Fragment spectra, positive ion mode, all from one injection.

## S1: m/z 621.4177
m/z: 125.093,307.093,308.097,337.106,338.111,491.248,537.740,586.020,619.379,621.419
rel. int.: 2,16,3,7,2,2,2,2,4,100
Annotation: Ion formula C30H62NaO11+; adduct and structure open. Another ion of the same compound would help confirm this. Eluted at 293 s.

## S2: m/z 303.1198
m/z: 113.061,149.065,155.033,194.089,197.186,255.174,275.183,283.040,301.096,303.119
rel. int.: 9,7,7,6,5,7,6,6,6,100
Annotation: Tentative composition C15H20NaO5+. Eluted at 293 s.

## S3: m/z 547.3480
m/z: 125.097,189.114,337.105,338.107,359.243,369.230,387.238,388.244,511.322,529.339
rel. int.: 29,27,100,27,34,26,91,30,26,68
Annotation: Tentative composition C28H51O10+. This scan alone may not settle the call. Eluted at 294 s.

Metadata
Organism or sample type: Homo sapiens
Mass spectrometer: maXis
Study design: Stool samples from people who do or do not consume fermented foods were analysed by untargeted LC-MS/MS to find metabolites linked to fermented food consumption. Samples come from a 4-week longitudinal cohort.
Material: feces
Data set: Danone fermentation study
